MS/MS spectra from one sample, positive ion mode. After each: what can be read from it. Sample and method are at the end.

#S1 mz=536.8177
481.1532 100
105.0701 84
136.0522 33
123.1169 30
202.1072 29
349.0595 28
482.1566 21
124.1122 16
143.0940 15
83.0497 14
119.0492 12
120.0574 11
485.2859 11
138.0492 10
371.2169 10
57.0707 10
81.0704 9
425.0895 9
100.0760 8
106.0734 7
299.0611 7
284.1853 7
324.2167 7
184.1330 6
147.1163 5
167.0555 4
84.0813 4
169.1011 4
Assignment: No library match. Formula: undetermined. Low-mass fragments fit 124.1122 C8H14N+, 105.0701 C8H9+, 100.0760 C5H10NO+, 83.0497 C5H7O+, 81.0704 C6H9+. The spectrum may be mixed. Eluted at 8.4 min. Energy setting: 30.

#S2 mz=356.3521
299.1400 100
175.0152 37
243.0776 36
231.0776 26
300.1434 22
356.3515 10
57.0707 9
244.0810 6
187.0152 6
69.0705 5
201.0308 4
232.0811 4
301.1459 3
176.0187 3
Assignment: Ion formula probably C22H46NO2+. Much of the strong signal is not assigned to this ion. The spectrum may be mixed. Eluted at 8.5 min. Energy setting: 30.

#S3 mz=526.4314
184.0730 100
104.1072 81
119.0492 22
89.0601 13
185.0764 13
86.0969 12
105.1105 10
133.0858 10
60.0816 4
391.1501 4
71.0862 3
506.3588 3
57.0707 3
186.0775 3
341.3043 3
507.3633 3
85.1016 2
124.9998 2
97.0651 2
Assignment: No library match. Formula: undetermined. Low-mass fragments fit 104.1072 C5H14NO+, 89.0601 C4H9O2+, 86.0969 C5H12N+. The spectrum may be mixed. Eluted at 8.5 min. Energy setting: 30.

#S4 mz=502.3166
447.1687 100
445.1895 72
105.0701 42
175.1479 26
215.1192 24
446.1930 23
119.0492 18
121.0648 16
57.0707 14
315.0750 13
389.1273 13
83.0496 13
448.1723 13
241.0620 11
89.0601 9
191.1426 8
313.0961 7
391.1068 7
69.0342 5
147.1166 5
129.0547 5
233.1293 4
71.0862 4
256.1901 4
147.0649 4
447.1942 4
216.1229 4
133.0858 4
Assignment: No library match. Formula: undetermined. Low-mass fragments fit 121.0648 C8H9O+, 105.0701 C8H9+, 89.0601 C4H9O2+, 83.0496 C5H7O+. Eluted at 8.4 min. Energy setting: 30.

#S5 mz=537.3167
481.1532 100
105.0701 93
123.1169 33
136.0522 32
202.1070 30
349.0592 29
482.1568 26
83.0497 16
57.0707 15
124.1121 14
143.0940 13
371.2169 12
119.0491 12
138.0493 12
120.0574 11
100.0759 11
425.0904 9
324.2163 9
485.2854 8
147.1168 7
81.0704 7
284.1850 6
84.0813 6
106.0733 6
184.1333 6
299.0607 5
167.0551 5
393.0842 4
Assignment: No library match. Formula: undetermined. Low-mass fragments fit 147.1168 C11H15+, 124.1121 C8H14N+, 105.0701 C8H9+, 100.0759 C5H10NO+, 84.0813 C5H10N+, 83.0497 C5H7O+, 81.0704 C6H9+. The spectrum may be mixed. Eluted at 8.4 min. Energy setting: 30.

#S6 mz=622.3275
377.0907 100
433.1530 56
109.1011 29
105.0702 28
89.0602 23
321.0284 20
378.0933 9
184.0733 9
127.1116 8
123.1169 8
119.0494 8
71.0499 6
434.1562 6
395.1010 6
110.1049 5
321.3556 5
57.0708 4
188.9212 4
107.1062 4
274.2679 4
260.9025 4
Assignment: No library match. Formula: undetermined. Low-mass fragments fit 109.1011 C8H13+, 105.0702 C8H9+, 89.0602 C4H9O2+, 71.0499 C4H7O+. Eluted at 8.4 min. Energy setting: 30.

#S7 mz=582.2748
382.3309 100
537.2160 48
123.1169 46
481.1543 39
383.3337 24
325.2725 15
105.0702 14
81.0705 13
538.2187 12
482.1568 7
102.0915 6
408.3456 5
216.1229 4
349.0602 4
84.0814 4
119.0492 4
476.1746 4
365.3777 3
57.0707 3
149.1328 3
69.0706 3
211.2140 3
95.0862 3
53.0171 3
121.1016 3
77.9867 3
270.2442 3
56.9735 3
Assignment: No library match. Formula: undetermined. Low-mass fragments fit 105.0702 C8H9+, 102.0915 C5H12NO+, 81.0705 C6H9+. Eluted at 8.4 min. Energy setting: 30.

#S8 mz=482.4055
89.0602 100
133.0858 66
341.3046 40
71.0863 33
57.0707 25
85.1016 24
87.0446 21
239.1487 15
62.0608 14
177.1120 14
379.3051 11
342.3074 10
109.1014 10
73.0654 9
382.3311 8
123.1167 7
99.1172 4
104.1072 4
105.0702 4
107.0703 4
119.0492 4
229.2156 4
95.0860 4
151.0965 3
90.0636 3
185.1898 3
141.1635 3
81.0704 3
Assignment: Ion C25H56NO7+, likely [M+NH4]+ of C25H52O7; structure open. Confidence 0.78. The spectrum may be mixed. Eluted at 8.4 min. Energy setting: 30.
Candidates for C25H52O7 [M+NH4]+, with the chance of each: CCCCCCCCCCCCCOCCOCCOCCOCCOCCOCCO 30%; CCCCCCCCCCCC(C)OCCOCCOCCOCCOCCOCCO (in silico) 6%; something else 64%
Fragment ions: 382.3311 = C23H44NO3+ (loss of C2H12O4); 379.3051 = C20H43O6+ (loss of C5H13NO); 239.1487 = C10H23O6+; 109.1014 = C8H13+; 99.1172 = C7H15+; 87.0446 = C4H7O2+; 85.1016 = C6H13+; 73.0654 = C4H9O+; 71.0863 = C5H11+; 57.0707 = C4H9+

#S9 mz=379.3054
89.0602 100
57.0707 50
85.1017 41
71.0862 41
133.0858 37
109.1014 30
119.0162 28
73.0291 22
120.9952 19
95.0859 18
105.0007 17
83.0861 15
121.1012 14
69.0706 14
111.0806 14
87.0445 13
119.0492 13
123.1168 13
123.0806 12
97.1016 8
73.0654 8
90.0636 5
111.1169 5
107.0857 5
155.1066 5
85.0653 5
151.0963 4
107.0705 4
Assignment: Ion formula probably C20H43O6+. Confidence 0.57. Eluted at 8.5 min. Energy setting: 30.
Candidates for C20H42O6 [M+H]+, with the chance of each: 2-[2-[2-[2-(2-decoxyethoxy)ethoxy]ethoxy]ethoxy]ethanol, CCCCCCCCCCOCCOCCOCCOCCOCCO 21%; something else 79%
Fragment ions: 155.1066 = C9H15O2+; 151.0963 = C6H15O4+; 133.0858 = C6H13O3+; 123.0806 = C8H11O+; 121.1012 = C9H13+; 119.0492 = C8H7O+; 111.1169 = C8H15+; 111.0806 = C7H11O+; 109.1014 = C8H13+; 107.0857 = C8H11+; 107.0705 = C4H11O3+; 97.1016 = C7H13+; 95.0859 = C7H11+; 89.0602 = C4H9O2+; 87.0445 = C4H7O2+; 85.1017 = C6H13+; 85.0653 = C5H9O+; 83.0861 = C6H11+; 73.0654 = C4H9O+; 73.0291 = C3H5O2+; 71.0862 = C5H11+; 69.0706 = C5H9+; 57.0707 = C4H9+

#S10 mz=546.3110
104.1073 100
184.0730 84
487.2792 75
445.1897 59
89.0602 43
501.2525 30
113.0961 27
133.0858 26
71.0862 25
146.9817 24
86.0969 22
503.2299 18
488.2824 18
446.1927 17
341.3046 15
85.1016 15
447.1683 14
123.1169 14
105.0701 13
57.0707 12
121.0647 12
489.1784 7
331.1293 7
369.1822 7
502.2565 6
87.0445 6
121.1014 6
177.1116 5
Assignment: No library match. Formula: undetermined. Low-mass fragments fit 121.1014 C9H13+, 121.0647 C8H9O+, 113.0961 C7H13O+, 105.0701 C8H9+, 104.1073 C5H14NO+, 89.0602 C4H9O2+, 87.0445 C4H7O2+, 86.0969 C5H12N+, 85.1016 C6H13+, 71.0862 C5H11+. The spectrum may be mixed. Eluted at 8.4 min. Energy setting: 30.

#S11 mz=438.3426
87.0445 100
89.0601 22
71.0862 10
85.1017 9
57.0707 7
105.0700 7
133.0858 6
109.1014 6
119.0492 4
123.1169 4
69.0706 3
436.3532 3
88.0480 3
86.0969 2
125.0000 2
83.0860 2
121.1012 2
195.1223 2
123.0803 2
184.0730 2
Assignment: [M+NH4]+ of C22H44O7; a weak lead is CCCCCCCCCCOCCOCCOCCOCCOCCOC(C)=O or something close to it. Confidence 0.65. Eluted at 8.4 min. Energy setting: 30.
Candidates for C22H44O7 [M+NH4]+, with the chance of each: CCCCCCCCCCOCCOCCOCCOCCOCCOC(C)=O 65%; something else 35%
Fragment ions: 133.0858 = C6H13O3+; 119.0492 = C8H7O+; 109.1014 = C8H13+; 105.0700 = C8H9+; 89.0601 = C4H9O2+; 87.0445 = C4H7O2+; 85.1017 = C6H13+; 71.0862 = C5H11+; 57.0707 = C4H9+

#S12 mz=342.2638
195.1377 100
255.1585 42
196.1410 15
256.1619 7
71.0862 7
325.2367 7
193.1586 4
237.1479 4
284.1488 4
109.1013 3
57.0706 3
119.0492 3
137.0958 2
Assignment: Ion C19H36NO4+, likely [M+NH4]+ of C19H32O4; structure open. Confidence 0.87. Eluted at 8.5 min. Energy setting: 30.
Fragment ions: 195.1377 = C12H19O2+ (loss of C7H17NO2); 193.1586 = C13H21O+ (loss of C6H15NO3); 71.0862 = C5H11+

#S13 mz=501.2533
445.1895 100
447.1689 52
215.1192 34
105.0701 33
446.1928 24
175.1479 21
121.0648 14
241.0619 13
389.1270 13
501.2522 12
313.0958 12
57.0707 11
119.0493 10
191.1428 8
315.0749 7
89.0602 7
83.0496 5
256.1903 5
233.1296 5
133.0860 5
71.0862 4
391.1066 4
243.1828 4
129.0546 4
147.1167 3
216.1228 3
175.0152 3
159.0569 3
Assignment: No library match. Formula: undetermined. Low-mass fragments fit 121.0648 C8H9O+, 105.0701 C8H9+, 89.0602 C4H9O2+, 83.0496 C5H7O+. Eluted at 8.5 min. Energy setting: 30.

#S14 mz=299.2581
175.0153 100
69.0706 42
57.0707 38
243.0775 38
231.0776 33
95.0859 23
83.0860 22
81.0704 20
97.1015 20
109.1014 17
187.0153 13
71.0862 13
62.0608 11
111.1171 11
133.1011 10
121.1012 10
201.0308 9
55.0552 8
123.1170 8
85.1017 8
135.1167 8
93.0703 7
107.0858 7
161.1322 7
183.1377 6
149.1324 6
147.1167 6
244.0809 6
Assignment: Composition C18H35O3+; not identified further. Likely class: Fatty Acyls. Confidence 0.99. The spectrum may be mixed. Eluted at 8.5 min. Energy setting: 30.
Candidates, with the chance of each: FA 18:1+1O, CCCCCCCCC1OC1CCCCCCCC(=O)O as [M+H]+ 10%; 10-Oxooctadecanoic acid, CCCCCCCCC(=O)CCCCCCCCC(=O)O as [M+H]+ 4%; 9,10-Dihydroxystearic acid, CCCCCCCCC(O)C(O)CCCCCCCC(=O)O as [M+H-H2O]+ 3%; something else 83%
Fragment ions: 183.1377 = C11H19O2+ (loss of C7H16O); 161.1322 = C12H17+ (loss of C6H18O3); 149.1324 = C11H17+ (loss of C7H18O3); 147.1167 = C11H15+ (loss of C7H20O3); 135.1167 = C10H15+ (loss of C8H20O3); 133.1011 = C10H13+ (loss of C8H22O3); 121.1012 = C9H13+ (loss of C9H22O3); 111.1171 = C8H15+ (loss of C10H20O3); 109.1014 = C8H13+ (loss of C10H22O3); 107.0858 = C8H11+ (loss of C10H24O3); 97.1015 = C7H13+; 95.0859 = C7H11+; 93.0703 = C7H9+; 85.1017 = C6H13+; 83.0860 = C6H11+; 81.0704 = C6H9+; 71.0862 = C5H11+; 69.0706 = C5H9+; 57.0707 = C4H9+; 55.0552 = C4H7+

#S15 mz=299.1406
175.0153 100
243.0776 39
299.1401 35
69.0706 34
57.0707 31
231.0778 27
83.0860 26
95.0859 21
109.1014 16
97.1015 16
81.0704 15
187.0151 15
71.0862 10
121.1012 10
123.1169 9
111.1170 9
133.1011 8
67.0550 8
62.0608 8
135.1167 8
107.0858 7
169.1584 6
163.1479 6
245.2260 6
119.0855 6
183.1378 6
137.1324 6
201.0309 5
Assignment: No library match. Formula candidates: C15H24O4P+ 0.80; C20H20NaO+ 0.08. If right, neutral C15H23O4P, [M+H]+. If C15H24O4P+: fragment formulas: 243.0776 C11H16O4P+, 231.0778 C10H16O4P+, 201.0309 C8H10O4P+, 187.0151 C7H8O4P+, 175.0153 C6H8O4P+, 169.1584 C11H21O+, 163.1479 C12H19+, 137.1324 C10H17+, 135.1167 C10H15+, 133.1011 C10H13+, 121.1012 C9H13+, 119.0855 C9H11+, 111.1170 C8H15+, 109.1014 C8H13+, 107.0858 C8H11+, 97.1015 C7H13+, 95.0859 C7H11+, 83.0860 C6H11+, 81.0704 C6H9+, 71.0862 C5H11+, 69.0706 C5H9+, 67.0550 C5H7+, 57.0707 C4H9+. Neutral losses: C4H8 to 243.0776, C5H8 to 231.0778. Eluted at 8.4 min. Energy setting: 30.

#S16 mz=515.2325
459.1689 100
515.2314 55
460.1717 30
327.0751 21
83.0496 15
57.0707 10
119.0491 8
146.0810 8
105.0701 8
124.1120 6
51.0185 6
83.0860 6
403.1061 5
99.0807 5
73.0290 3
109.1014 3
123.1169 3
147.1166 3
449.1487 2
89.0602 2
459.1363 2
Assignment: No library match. Formula: undetermined. Low-mass fragments fit 146.0810 C6H12NO3+, 124.1120 C8H14N+, 105.0701 C8H9+, 99.0807 C6H11O+, 83.0860 C6H11+, 83.0496 C5H7O+. Eluted at 8.5 min. Energy setting: 30.

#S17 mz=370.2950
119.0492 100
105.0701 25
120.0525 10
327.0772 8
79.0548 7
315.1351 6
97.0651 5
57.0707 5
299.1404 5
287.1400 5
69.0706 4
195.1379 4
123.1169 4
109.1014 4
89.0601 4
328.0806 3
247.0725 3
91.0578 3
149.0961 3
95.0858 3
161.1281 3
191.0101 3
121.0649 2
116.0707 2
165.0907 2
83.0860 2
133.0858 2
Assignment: Ion C21H40NO4+, likely [M+NH4]+ of C21H36O4; structure open. Confidence 0.77. Eluted at 8.4 min. Energy setting: 30.
Fragment ions: 119.0492 = C8H7O+; 105.0701 = C8H9+; 97.0651 = C6H9O+; 79.0548 = C6H7+; 69.0706 = C5H9+; 57.0707 = C4H9+

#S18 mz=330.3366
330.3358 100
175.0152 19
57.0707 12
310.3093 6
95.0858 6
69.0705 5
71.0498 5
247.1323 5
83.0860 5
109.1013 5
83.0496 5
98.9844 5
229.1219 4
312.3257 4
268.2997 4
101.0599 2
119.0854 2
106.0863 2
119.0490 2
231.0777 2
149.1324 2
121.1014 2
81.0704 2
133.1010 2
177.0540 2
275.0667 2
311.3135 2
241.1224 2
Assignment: Composition C20H44NO2+; not identified further. Confidence 0.94. Eluted at 8.5 min. Energy setting: 30.
Fragment ions: 330.3358 = C20H44NO2+ precursor; 312.3257 = C20H42NO+ (loss of H2O); 268.2997 = C18H38N+ (loss of C2H6O2); 149.1324 = C11H17+ (loss of C9H27NO2); 121.1014 = C9H13+; 109.1013 = C8H13+; 101.0599 = C5H9O2+; 95.0858 = C7H11+; 83.0860 = C6H11+; 83.0496 = C5H7O+; 81.0704 = C6H9+; 71.0498 = C4H7O+; 69.0705 = C5H9+; 57.0707 = C4H9+

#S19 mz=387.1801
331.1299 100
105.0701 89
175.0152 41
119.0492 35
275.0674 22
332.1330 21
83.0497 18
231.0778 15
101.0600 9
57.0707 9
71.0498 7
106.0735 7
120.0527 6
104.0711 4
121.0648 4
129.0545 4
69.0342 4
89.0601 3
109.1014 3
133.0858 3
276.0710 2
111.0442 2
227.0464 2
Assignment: Ion formula probably C22H27O6+. The spectrum may be mixed. Eluted at 8.4 min. Energy setting: 30.

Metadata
Organism or sample type: Cricetulus griseus
Acquired on: Thermo Q Exactive Orbitrap
Material: Golgi membrane from CHO cells
Extract: acidified chloroform/methanol (1:2)
Sample metadata: chromatography: Reversed phase; ACQUITY BEH C8 column (2.1 × 100 mm, 1.7 µm); Golgi membrane sample
Data set: Analysis of short chain phosphatidylcholine (PC) on the Golgi membrane
